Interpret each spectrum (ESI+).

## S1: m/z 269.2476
55.055 , 13 C4H7+; 57.070 , 20 C4H9+; 67.054 , 23 C5H7+; 69.070 , 38 C5H9+; 71.086 , 10 C5H11+; 81.070 , 43 C6H9+; 83.086 , 49 C6H11+; 93.070 , 27 C7H9+; 95.086 , 52 C7H11+; 97.065 , 20 C6H9O+; 97.101 , 57 C7H13+; 107.086 , 32 C8H11+; 109.101 , 36 C8H13+; 111.081 , 18 C7H11O+; 111.117 , 21 C8H15+; 121.101 , 56; 123.117 , 27 C9H15+; 125.096 , 95 C8H13O+; 135.117 , 67 C10H15+; 137.133 , 22 C10H17+; 139.112 , 16 C9H15O+; 149.133 , 53; 153.128 , 16 C10H17O+; 155.107 , 10 C9H15O2+; 163.149 , 27; 177.164 , 10; 191.180 , 13 C14H23+ (loss of C3H10O2); 205.195 , 18 C15H25+ (loss of C2H8O2); 214.991 , 34; 215.180 , 12; 219.211 , 100 C16H27+ (loss of CH6O2); 223.206 , 16 C15H27O+ (loss of C2H6O); 233.191 , 32; 237.222 , 70 C16H29O+ (loss of CH4O); 251.201 , 89; 269.248 , 22 precursor
Call: Composition C17H33O2+; not identified further. Class: Fatty Acyls. RT 1388 s.

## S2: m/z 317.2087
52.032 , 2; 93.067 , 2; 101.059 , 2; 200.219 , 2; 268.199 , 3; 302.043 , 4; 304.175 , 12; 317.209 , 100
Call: Composition C18H30NaO3+; not identified further. This ion alone may not settle the call. RT 1314 s.

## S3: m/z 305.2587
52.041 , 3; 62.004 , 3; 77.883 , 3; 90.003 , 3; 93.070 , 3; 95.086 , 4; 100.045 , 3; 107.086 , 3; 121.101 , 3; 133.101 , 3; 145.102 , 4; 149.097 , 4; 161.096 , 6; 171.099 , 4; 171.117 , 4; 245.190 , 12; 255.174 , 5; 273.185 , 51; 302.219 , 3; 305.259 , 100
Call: Low-mass fragments fit 149.097 C10H13O+, 145.102 C11H13+, 133.101 C10H13+, 107.086 C8H11+, 95.086 C7H11+, 93.070 C7H9+. RT 1344 s.

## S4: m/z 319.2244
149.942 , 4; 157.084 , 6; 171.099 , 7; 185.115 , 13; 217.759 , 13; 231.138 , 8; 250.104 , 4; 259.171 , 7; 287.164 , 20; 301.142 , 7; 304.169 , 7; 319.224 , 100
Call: Composition C18H32NaO3+; not identified further. This ion alone may not settle the call. RT 1334 s.

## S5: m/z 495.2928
53.934 , 5; 119.099 , 6; 123.898 , 5; 126.023 , 5; 197.874 , 5; 250.221 , 7; 319.226 , 7; 379.246 , 12 C20H36NaO5+; 385.100 , 5; 435.273 , 38 C23H40NaO6+ (loss of C2H4O2); 495.293 , 100 precursor
Call: Tentative composition C25H44NaO8+. RT 1371 s.

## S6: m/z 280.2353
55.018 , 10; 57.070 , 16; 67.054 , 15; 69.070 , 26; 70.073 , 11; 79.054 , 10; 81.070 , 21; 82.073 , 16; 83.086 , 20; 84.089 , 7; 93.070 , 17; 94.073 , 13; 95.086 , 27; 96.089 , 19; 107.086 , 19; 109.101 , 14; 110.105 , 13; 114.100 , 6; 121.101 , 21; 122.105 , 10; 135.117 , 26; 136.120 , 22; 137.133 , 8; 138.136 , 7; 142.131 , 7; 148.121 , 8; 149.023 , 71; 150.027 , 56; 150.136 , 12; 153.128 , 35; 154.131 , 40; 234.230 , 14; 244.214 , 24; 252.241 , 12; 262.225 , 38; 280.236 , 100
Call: Composition C18H31O2+; not identified further. What was isolated is the M+1 isotope of that ion. RT 1349 s.

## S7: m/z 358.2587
51.979 , 3; 97.101 , 4; 99.081 , 5 C6H11O+; 101.857 , 4; 107.086 , 4 C8H11+; 171.102 , 5 C9H15O3+; 193.123 , 100 C12H17O2+; 197.169 , 4; 291.196 , 42 C18H27O3+ (loss of CH9NO2); 304.169 , 10; 323.222 , 11 C19H31O4+ (loss of H2O + NH3); 331.011 , 4; 345.151 , 4
Call: Tentative composition C19H36NO5+. RT 1340 s.

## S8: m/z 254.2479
55.055 , 6 C4H7+; 57.070 , 7 C4H9+; 67.054 , 4 C5H7+; 69.070 , 15 C5H9+; 71.086 , 6 C5H11+; 81.070 , 12 C6H9+; 83.086 , 28 C6H11+; 86.060 , 4 C4H8NO+; 95.086 , 13 C7H11+; 97.065 , 6 C6H9O+; 97.101 , 21 C7H13+; 100.076 , 9 C5H10NO+; 107.086 , 7 C8H11+; 109.101 , 9 C8H13+; 111.081 , 8 C7H11O+; 111.117 , 7 C8H15+; 114.091 , 9 C6H12NO+; 121.101 , 13; 123.117 , 6 C9H15+; 125.096 , 5 C8H13O+; 128.107 , 8 C7H14NO+; 135.117 , 16 C10H15+; 137.133 , 3 C10H17+; 139.112 , 4 C9H15O+; 142.123 , 6 C8H16NO+; 148.120 , 4; 149.133 , 15; 163.148 , 8; 198.081 , 6; 215.923 , 5; 215.935 , 8; 218.198 , 11; 219.211 , 31 C16H27+ (loss of H2O + NH3); 236.209 , 6; 237.222 , 27 C16H29O+ (loss of NH3); 254.248 , 100 precursor
Call: C16H32NO+; most likely C16H31NO as [M+H]+. No structure assigned. Class: Fatty Acyls. RT 1373 s.

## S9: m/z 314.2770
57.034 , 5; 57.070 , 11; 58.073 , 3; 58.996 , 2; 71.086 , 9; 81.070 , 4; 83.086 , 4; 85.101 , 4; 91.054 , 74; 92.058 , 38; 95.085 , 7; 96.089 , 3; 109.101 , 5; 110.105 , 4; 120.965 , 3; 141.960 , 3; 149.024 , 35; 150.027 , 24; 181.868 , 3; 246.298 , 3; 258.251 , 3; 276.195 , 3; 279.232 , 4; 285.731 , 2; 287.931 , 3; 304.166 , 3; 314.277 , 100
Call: Composition C19H37O3+; not identified further. What was isolated is the M+1 isotope of that ion. RT 1327 s.

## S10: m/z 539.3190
78.899 , 5; 128.871 , 5; 304.167 , 11; 419.277 , 22 C23H40NaO5+; 479.299 , 33 C25H44NaO7+ (loss of C2H4O2); 539.320 , 100 precursor
Call: Tentative composition C27H48NaO9+. RT 1375 s.

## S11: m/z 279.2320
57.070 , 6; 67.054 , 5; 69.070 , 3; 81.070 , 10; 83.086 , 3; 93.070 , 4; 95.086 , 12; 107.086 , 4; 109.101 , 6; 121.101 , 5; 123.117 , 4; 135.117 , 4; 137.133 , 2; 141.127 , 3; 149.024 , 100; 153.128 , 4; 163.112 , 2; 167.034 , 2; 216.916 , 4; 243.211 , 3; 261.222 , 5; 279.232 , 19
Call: Composition C18H31O2+; not identified further. Some main peaks are unassigned, so the spectrum may be mixed. RT 1356 s.

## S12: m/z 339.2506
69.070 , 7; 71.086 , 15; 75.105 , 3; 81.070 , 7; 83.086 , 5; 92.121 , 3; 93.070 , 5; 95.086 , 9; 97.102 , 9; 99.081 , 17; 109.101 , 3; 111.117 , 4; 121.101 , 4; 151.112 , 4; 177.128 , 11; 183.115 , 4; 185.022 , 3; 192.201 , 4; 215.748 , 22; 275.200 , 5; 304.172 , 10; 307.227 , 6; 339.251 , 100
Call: Low-mass fragments fit 111.117 C8H15+, 109.101 C8H13+, 99.081 C6H11O+, 97.102 C7H13+, 95.086 C7H11+, 93.070 C7H9+, 83.086 C6H11+, 81.070 C6H9+, 71.086 C5H11+, 69.070 C5H9+. RT 1374 s.

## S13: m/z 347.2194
54.988 , 6; 56.997 , 6 C2HO2+; 185.115 , 68 C8H18NaO3+; 196.973 , 6; 213.146 , 11 C10H22NaO3+; 304.176 , 8; 318.876 , 6; 337.829 , 7; 347.220 , 100 precursor
Call: Tentative composition C19H32NaO4+. RT 1378 s.

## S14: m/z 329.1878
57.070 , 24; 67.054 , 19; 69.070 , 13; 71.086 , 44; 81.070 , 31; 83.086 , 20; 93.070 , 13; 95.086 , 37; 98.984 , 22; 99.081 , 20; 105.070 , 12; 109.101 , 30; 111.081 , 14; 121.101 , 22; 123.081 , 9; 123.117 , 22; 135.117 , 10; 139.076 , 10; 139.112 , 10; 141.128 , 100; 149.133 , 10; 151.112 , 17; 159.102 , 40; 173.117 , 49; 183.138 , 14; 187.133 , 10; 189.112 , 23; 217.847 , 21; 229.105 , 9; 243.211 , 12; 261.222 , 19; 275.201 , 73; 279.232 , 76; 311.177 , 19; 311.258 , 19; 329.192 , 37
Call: Losses from the precursor: H2O to 311.177. Low-mass fragments fit 173.117 C9H17O3+, 159.102 C8H15O3+, 151.112 C10H15O+, 149.133 C11H17+, 141.128 C9H17O+, 139.112 C9H15O+, 139.076 C8H11O2+, 135.117 C10H15+, 123.117 C9H15+, 123.081 C8H11O+, 111.081 C7H11O+, 109.101 C8H13+, 105.070 C8H9+, 99.081 C6H11O+, 95.086 C7H11+, 93.070 C7H9+, 83.086 C6H11+, 81.070 C6H9+, 71.086 C5H11+, 69.070 C5H9+, 67.054 C5H7+, 57.070 C4H9+. RT 1356 s.

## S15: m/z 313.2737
57.070 , 25 C4H9+; 67.054 , 15 C5H7+; 69.070 , 22 C5H9+; 71.086 , 25 C5H11+; 81.070 , 33 C6H9+; 83.086 , 27 C6H11+; 85.101 , 11 C6H13+; 91.054 , 100 C7H7+; 95.086 , 34 C7H11+; 97.101 , 34 C7H13+; 107.086 , 11 C8H11+; 109.101 , 20 C8H13+; 111.117 , 11 C8H15+; 123.117 , 17 C9H15+; 133.101 , 16 C10H13+; 135.117 , 12 C10H15+; 137.096 , 9 C9H13O+; 137.132 , 9 C10H17+; 141.127 , 13 C9H17O+; 147.117 , 14 C11H15+; 149.024 , 58; 149.132 , 9 C11H17+; 151.112 , 11 C10H15O+; 155.143 , 22 C10H19O+; 161.132 , 14 C12H17+; 163.148 , 11 C12H19+; 215.158 , 33; 245.227 , 23 C18H29+ (loss of CH8O3); 253.253 , 13 C17H33O+ (loss of C2H4O2); 263.238 , 35 C18H31O+ (loss of CH6O2); 277.216 , 11; 281.248 , 22 C18H33O2+ (loss of CH4O); 299.258 , 50 C18H35O3+ (loss of CH2); 304.163 , 14; 304.183 , 10; 313.273 , 19 precursor
Call: C19H37O3+; most likely C19H36O3 as [M+H]+. No structure assigned. RT 1355 s.

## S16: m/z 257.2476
55.055 , 12 C4H7+; 57.070 , 26 C4H9+; 67.054 , 20 C5H7+; 69.070 , 15 C5H9+; 71.086 , 67 C5H11+; 81.070 , 21 C6H9+; 83.086 , 34 C6H11+; 85.065 , 17 C5H9O+; 85.101 , 17 C6H13+; 93.070 , 13 C7H9+; 95.086 , 51 C7H11+; 97.101 , 35 C7H13+; 99.081 , 75 C6H11O+; 105.070 , 16; 109.101 , 58 C8H13+; 111.117 , 16 C8H15+; 119.086 , 14; 121.101 , 14; 123.117 , 21 C9H15+; 127.039 , 18; 133.101 , 16; 135.117 , 14 C10H15+; 137.133 , 19 C10H17+; 146.848 , 15; 160.107 , 16; 165.164 , 26; 179.180 , 34 C13H23+ (loss of C3H10O2); 183.174 , 32 C12H23O+ (loss of C4H10O); 189.164 , 55; 197.132 , 20; 197.190 , 19 C13H25O+ (loss of C3H8O); 207.175 , 27; 219.812 , 22; 225.185 , 23; 243.196 , 100; 257.246 , 32 precursor
Call: C16H33O2+; most likely C16H32O2 as [M+H]+. No structure assigned. RT 1329 s.

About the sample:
Listed for the study as a whole: Synechococcus, environmental samples
Mass spectrometer: Q Exactive HF
Preparation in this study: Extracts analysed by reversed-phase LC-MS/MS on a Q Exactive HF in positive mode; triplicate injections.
Method: positive mode LC-MS/MS, Q Exactive HF
Material: algae extract
Study: DOM Interlab-LCMS 2021 - Lab24
MassIVE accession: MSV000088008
